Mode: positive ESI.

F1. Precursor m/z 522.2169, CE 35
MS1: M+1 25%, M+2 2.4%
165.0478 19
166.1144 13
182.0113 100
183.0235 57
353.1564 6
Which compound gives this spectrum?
Tentative formulas, best first: C30H31F3N3S+ 0.51. The first would be C30H30F3N3S as [M+H]+. Assuming C30H31F3N3S+: fragment formulas: 166.1144 C6H14F2N3+, 165.0478 C8H9N2S+. It comes off at 1096 s.

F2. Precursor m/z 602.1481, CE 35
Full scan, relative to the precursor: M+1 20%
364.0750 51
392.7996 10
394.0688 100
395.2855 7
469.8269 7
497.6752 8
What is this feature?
Tentative formulas, best first: C27H33NNaO9S2+ 0.10; C32H28NO9S+ 0.10. It comes off at 1324 s.

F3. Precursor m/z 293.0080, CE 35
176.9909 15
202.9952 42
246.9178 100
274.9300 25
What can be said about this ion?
Reads as inorganic or metal-containing ion. Confidence 0.65. It comes off at 985 s.

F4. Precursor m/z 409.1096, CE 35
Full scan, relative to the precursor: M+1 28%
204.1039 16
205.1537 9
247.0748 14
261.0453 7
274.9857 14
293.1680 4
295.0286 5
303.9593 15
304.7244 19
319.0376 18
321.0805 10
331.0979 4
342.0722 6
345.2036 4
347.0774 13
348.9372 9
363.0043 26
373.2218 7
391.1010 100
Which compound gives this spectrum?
Unknown. It comes off at 993 s.

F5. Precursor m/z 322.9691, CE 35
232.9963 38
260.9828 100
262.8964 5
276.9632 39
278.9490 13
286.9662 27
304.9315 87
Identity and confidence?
Reads as inorganic or metal-containing ion. Confidence 0.80. It comes off at 987 s.

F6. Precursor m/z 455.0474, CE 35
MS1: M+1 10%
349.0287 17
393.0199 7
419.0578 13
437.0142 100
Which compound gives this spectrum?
Unknown. It comes off at 915 s.

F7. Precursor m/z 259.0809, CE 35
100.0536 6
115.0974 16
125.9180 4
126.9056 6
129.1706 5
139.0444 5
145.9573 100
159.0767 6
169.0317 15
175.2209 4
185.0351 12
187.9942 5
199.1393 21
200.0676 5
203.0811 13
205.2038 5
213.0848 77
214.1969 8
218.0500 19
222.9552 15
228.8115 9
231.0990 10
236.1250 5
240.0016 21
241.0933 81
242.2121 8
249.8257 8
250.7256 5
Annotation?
Small ions: 115.0974 C4H11N4+. It comes off at 1344 s.

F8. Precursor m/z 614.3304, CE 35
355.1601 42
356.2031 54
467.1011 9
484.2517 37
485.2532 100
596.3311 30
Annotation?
Tentative formulas, best first: C32H49NNaO9+ 0.22. The spectrum may be mixed. It comes off at 1254 s.

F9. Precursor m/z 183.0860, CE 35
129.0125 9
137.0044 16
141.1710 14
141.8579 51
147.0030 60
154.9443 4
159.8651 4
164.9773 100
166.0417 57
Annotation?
Tentative composition C6H15O6+. This scan alone may not settle the call. Some main peaks are unassigned, so the spectrum may be mixed. It comes off at 1125 s.

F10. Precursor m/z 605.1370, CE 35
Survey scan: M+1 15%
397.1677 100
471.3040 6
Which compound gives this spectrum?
Tentative formulas, best first: C19H36NaO16P2+ 0.28. It comes off at 1091 s.

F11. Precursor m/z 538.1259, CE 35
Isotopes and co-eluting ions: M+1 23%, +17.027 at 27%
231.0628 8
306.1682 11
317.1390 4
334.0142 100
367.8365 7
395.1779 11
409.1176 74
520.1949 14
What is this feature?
Tentative formulas, best first: C21H29KN3O9S+ 0.11. It comes off at 1359 s.

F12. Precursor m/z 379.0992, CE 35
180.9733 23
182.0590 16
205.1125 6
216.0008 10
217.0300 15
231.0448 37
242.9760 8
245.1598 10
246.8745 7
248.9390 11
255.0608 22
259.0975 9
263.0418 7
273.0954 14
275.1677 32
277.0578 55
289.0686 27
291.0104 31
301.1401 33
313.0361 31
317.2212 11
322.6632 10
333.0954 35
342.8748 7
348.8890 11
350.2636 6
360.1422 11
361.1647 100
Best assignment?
Tentative composition C16H20NaO9+. This spectrum alone may not be enough to confirm it. Some main peaks are unassigned, so the spectrum may be mixed. It comes off at 969 s.

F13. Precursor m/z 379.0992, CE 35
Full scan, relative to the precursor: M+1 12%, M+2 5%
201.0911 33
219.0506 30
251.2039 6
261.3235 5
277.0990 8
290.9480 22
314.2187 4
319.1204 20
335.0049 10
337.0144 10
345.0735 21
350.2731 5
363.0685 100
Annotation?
Tentative formulas, best first: C14H23N2O6S2+ 0.24. It comes off at 1143 s.

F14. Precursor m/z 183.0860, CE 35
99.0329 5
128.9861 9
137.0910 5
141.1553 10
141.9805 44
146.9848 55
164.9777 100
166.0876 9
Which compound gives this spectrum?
Tentative composition C6H15O6+. This scan alone may not settle the call. Some main peaks are unassigned, so the spectrum may be mixed. The spectrum may be mixed. It comes off at 1193 s.

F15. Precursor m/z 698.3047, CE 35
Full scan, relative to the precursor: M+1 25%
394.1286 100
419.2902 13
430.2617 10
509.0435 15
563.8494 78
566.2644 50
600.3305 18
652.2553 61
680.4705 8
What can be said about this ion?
Mass differences fit H3PO4 to 600.3305, C5H8O4 to 566.2644. It comes off at 1204 s.

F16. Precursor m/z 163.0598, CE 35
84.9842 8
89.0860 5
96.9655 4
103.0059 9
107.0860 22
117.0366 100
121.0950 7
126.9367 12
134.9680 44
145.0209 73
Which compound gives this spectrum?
Tentative composition C6H11O5+. Some main peaks are unassigned, so the spectrum may be mixed. It comes off at 1167 s.

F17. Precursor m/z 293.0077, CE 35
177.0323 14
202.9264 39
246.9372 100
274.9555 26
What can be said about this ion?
Reads as inorganic or metal-containing ion. Confidence 0.80. It comes off at 1019 s.

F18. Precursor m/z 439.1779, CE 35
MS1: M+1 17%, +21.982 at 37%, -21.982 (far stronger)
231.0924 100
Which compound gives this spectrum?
No confident match or formula. It comes off at 1283 s.

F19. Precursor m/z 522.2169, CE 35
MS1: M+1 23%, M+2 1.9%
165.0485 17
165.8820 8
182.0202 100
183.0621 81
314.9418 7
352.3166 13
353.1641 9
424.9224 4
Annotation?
Tentative formulas, best first: C18H40N3O10S2+ 0.12. It comes off at 1098 s.

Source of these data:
Listed for the study as a whole: Petroselinum crispum, blank sample
MS platform: LTQ-FT (Thermo Fisher Scientific)
This injection: cultivar: Paramount; treatment: cultivation shelf grown; organism: Petroselinum crispum; tissue: shoot
Study: LC-MS analysis of parsley
